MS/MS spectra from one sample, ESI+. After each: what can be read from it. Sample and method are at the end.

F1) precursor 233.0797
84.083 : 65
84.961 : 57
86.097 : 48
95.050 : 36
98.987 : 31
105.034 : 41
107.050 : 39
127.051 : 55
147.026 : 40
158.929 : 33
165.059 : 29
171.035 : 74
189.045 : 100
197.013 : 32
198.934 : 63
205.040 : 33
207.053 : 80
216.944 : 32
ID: Fragments with one fitting formula: 86.097 C5H12N+, 84.083 C5H10N+. Often a marker: 86.097 (leucine or isoleucine immonium), 84.083 (lysine or pipecolate immonium); isomers are possible. Observed at 0.9 min.

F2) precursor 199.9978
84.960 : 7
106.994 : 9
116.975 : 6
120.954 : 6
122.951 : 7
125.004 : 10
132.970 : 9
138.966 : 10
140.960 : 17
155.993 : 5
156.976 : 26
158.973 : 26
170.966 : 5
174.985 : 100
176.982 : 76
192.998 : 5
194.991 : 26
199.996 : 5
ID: Likely inorganic or metal-containing ion. Observed at 0.1 min.

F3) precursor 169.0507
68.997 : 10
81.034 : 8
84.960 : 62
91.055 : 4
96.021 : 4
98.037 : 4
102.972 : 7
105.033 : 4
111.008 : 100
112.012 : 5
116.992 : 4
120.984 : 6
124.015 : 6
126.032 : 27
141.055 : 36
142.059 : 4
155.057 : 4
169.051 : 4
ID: Tentatively 2,6-Dimethoxyquinone, COC1=CC(=O)C=C(OC)C1=O (C8H8O4, [M+H]+). Observed at 1.6 min.
Annotated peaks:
169.051: precursor
141.055: C7H9O3+ loss of CO
111.008: C5H3O3+ loss of C3H6O
81.034: C5H5O+ loss of C3H4O3
68.997: C3HO2+
Structure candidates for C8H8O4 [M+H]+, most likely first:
2,6-Dimethoxyquinone, COC1=CC(=O)C=C(OC)C1=O, p=0.59
2,5-Dimethoxy-1,4-benzoquinone, COC1=CC(=O)C(OC)=CC1=O, p=0.14
4,5-dimethoxycyclohexa-3,5-diene-1,2-dione, COC1=CC(=O)C(=O)C=C1OC, p=0.05
3,5-dimethoxycyclohexa-3,5-diene-1,2-dione, COC1=CC(=O)C(=O)C(OC)=C1, p=0.04
not listed, p=0.18

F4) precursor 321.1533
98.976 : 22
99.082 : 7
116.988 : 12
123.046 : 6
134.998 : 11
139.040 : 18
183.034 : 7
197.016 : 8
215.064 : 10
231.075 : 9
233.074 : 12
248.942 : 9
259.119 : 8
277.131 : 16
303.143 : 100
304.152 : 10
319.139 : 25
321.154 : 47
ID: Neutral losses: H2O to 303.143. Observed at 1.5 min.

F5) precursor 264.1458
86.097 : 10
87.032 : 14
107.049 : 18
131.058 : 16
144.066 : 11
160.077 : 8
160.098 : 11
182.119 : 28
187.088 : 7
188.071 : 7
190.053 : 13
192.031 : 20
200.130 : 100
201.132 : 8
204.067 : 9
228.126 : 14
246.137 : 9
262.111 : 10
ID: Best ion formula, uncertain: C11H22NO6+. Observed at 0.4 min.
Annotated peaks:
228.126: C11H18NO4+ loss of 2 H2O
200.130: C10H18NO3+ loss of CH2O2 + H2O
182.119: C10H16NO2+ loss of CH6O4
160.098: C7H14NO3+
160.077: C10H10NO+
144.066: C6H10NO3+
107.049: C7H7O+
86.097: C5H12N+

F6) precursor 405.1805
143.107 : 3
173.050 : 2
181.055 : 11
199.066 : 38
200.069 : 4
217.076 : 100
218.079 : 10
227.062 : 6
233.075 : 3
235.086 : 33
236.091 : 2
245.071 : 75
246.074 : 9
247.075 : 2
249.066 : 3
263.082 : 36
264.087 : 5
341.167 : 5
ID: Candidate ion formulas, none certain: C16H29N4O6S+, score 0.09. Observed at 1.0 min.

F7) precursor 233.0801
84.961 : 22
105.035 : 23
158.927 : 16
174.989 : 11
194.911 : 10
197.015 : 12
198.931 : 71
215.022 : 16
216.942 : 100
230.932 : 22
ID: Likely inorganic or metal-containing ion. This scan alone may not settle the call. Observed at 0.0 min.

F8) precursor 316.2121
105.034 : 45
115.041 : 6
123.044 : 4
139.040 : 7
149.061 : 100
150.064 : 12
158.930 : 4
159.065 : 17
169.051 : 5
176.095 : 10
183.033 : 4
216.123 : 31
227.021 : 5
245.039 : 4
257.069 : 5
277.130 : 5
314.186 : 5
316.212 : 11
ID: Tentatively COC(=O)CCC(=O)OCCN1C(C)(C)CC(O)CC1(C)C or a related isomer (C16H29NO5, [M+H]+). Observed at 1.6 min.
Annotated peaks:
316.212: precursor
216.123: C10H18NO4+
169.051: C8H9O4+
159.065: C7H11O4+
149.061: C9H9O2+
139.040: C7H7O3+
123.044: C7H7O2+
115.041: C5H7O3+
105.034: C7H5O+
Structure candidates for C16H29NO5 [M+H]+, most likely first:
COC(=O)CCC(=O)OCCN1C(C)(C)CC(O)CC1(C)C, p=0.41
C=C(CC(=O)OC)OOCCN1C(C)(C)CC(O)CC1(C)C, p=0.07
COC(=O)CCC(=O)OCCN1C(C)(C)CCC(O)C1(C)C, p=0.05
not listed, p=0.47

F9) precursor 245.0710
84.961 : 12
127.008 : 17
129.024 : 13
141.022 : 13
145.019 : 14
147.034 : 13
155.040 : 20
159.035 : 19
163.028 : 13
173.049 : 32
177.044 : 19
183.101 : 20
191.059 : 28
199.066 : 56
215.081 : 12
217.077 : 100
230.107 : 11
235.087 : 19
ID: Likely metal adduct ion. This scan alone may not settle the call. Observed at 0.9 min.

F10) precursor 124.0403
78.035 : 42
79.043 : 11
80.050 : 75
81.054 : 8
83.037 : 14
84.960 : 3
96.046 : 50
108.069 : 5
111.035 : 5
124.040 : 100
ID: [M+H]+ of C6H5NO2, probably nicotinic acid, O=C(O)c1cccnc1. Observed at 0.3 min.
Annotated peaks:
124.040: precursor
96.046: C5H6NO+ loss of CO
80.050: C5H6N+ loss of CO2
78.035: C5H4N+ loss of CH2O2
Structure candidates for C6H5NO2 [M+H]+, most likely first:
nicotinic acid, O=C(O)c1cccnc1, p=0.88
not listed, p=0.12

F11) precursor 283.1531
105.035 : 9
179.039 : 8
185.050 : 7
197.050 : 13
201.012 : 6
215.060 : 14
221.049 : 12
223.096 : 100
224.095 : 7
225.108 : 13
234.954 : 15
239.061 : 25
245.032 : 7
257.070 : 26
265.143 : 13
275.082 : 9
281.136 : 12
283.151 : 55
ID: Best ion formula, uncertain: C13H24NaO5+. Observed at 1.6 min.
Annotated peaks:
283.151: precursor
265.143: C13H22NaO4+ loss of H2O
225.108: C10H18NaO4+ loss of C3H6O
223.096: C10H16NaO4+ loss of C3H8O
105.035: C7H5O+

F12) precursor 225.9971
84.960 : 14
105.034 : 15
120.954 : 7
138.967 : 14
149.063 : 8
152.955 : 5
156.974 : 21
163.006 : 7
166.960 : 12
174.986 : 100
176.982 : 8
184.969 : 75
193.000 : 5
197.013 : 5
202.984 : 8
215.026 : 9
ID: Likely inorganic or metal-containing ion. Observed at 0.2 min.

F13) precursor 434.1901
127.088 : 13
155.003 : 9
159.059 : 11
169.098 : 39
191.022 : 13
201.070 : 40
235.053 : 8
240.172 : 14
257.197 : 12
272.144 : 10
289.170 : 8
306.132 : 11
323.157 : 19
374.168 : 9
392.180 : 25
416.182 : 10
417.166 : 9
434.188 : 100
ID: C17H32N5O4S2+; most likely C17H31N5O4S2 as [M+H]+. No structure assigned. Likely class: Carboxylic acids and derivatives. Observed at 0.5 min.
Annotated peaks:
434.188: precursor
417.166: C17H29N4O4S2+ loss of NH3
416.182: C17H30N5O3S2+ loss of H2O
392.180: C15H30N5O3S2+ loss of C2H2O
374.168: C15H28N5O2S2+ loss of C2H4O2
306.132: C12H24N3O2S2+
289.170: C12H25N4O2S+
272.144: C12H22N3O2S+
257.197: C12H25N4O2+
240.172: C12H22N3O2+
169.098: C8H13N2O2+
159.059: C6H11N2OS+
155.003: C4H3N4OS+
127.088: C6H11N2O+

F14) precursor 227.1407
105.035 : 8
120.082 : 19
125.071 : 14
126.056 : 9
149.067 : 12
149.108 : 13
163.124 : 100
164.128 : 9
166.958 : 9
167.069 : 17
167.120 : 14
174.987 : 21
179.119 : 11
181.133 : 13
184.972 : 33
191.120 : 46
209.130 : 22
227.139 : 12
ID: Best ion formula, uncertain: C11H19N2O3+. Observed at 0.6 min.
Annotated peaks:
227.139: precursor
209.130: C11H17N2O2+ loss of H2O
191.120: C11H15N2O+ loss of 2 H2O
181.133: C10H17N2O+ loss of CH2O2
179.119: C10H15N2O+ loss of CH4O2
167.120: C9H15N2O+ loss of C2H4O2
167.069: C9H11O3+ loss of C2H8N2
163.124: C10H15N2+ loss of CH2O2 + H2O
149.108: C9H13N2+ loss of C2H6O3
126.056: C6H8NO2+
125.071: C6H9N2O+
120.082: C8H10N+
105.035: C7H5O+

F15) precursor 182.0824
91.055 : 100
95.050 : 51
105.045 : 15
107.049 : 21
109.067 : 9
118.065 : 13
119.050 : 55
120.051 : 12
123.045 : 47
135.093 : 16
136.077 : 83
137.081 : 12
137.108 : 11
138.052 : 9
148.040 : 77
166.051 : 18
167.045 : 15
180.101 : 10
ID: [M+H]+ of C9H11NO3, probably Tyrosine, NC(Cc1ccc(O)cc1)C(=O)O. Observed at 0.4 min.
Annotated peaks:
166.051: C8H8NO3+ loss of CH4
148.040: C8H6NO2+ loss of CH6O
136.077: C8H10NO+ tyrosine immonium
123.045: C7H7O2+ loss of C2H5NO
119.050: C8H7O+ loss of CH5NO2
118.065: C8H8N+ loss of CH2O2 + H2O
107.049: C7H7O+ hydroxybenzyl
95.050: C6H7O+ (piece *c1ccc(O)cc1)
91.055: C7H7+ benzyl/tropylium
Structure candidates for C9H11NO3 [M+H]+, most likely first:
Tyrosine, NC(Cc1ccc(O)cc1)C(=O)O, p=0.70
not listed, p=0.30

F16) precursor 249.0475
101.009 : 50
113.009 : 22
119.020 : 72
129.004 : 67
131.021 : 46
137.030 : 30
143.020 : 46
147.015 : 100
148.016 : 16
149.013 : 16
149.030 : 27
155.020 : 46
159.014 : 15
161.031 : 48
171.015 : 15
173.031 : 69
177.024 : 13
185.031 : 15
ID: Neutral losses: CH2O2 + H2O to 185.031. Candidate ion formulas, none certain: C6H9N4O7+, score 0.25. Observed at 0.3 min.

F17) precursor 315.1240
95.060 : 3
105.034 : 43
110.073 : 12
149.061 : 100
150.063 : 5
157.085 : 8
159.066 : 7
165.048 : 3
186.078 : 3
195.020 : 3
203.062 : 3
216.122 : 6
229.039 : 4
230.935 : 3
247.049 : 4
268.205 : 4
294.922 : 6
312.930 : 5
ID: Tentatively Diethylene glycol dibenzoate, O=C(OCCOCCOC(=O)c1ccccc1)c1ccccc1 (C18H18O5, [M+H]+). Observed at 1.1 min.
Annotated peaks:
159.066: C7H11O4+
157.085: C8H13O3+
149.061: C9H9O2+
105.034: C7H5O+
Structure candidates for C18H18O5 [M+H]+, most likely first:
Diethylene glycol dibenzoate, O=C(OCCOCCOC(=O)c1ccccc1)c1ccccc1, p=0.60
not listed, p=0.40

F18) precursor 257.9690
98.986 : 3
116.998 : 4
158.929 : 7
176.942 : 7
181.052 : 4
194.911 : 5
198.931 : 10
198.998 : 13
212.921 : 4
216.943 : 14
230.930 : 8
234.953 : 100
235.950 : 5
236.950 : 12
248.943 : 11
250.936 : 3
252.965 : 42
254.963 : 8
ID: Likely inorganic or metal-containing ion. Observed at 0.0 min.

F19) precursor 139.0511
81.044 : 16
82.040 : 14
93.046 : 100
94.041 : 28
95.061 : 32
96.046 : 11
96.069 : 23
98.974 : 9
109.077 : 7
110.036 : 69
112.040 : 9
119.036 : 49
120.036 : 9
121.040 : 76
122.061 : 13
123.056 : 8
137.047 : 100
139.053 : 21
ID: [M+H]+ of C6H6N2O2, probably Urocanic acid, O=C(O)C=Cc1cnc[nH]1. Observed at 0.3 min.

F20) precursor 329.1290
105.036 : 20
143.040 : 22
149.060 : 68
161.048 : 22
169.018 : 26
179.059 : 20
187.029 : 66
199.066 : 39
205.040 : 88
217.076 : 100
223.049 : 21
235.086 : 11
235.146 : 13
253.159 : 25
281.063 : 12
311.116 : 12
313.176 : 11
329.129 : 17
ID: Likely metal adduct ion. Observed at 1.0 min.

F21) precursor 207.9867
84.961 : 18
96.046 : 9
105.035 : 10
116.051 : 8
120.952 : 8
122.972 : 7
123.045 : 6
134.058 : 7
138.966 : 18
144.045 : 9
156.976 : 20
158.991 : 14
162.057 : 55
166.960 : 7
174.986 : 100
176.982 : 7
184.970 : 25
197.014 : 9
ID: Likely inorganic or metal-containing ion. This scan alone may not settle the call. Observed at 1.4 min.

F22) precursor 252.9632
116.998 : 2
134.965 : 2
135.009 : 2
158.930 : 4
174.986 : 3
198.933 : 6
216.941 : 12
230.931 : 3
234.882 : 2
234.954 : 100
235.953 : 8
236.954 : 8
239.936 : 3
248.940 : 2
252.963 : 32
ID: Likely inorganic or metal-containing ion. Observed at 0.0 min.

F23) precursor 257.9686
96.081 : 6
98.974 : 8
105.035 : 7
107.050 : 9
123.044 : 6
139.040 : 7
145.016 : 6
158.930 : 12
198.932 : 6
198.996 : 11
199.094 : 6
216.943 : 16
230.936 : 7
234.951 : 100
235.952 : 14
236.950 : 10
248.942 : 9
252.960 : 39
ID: Likely inorganic or metal-containing ion. Observed at 1.4 min.

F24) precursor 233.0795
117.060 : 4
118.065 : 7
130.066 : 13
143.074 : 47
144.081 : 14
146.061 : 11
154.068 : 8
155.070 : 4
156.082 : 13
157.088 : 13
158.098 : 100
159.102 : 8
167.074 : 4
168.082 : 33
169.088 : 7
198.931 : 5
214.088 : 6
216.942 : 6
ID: Ion formula C11H14NaO4+; adduct and structure open. Another ion of the same compound would help confirm this. Some main peaks are unassigned, so the spectrum may be mixed. Observed at 1.8 min.

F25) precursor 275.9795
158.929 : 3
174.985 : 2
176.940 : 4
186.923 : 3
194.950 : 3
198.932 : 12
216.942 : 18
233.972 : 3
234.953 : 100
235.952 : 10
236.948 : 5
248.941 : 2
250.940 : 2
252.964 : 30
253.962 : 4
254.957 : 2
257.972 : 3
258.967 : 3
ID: Likely inorganic or metal-containing ion. Observed at 0.1 min.

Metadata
Species: Homo sapiens
MS platform: impact
Clinical group: healthy
Extract: methanol-water (1:1)
Material: feces
Method: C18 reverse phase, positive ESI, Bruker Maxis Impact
Study: SEED Grants - - Fecal
MassIVE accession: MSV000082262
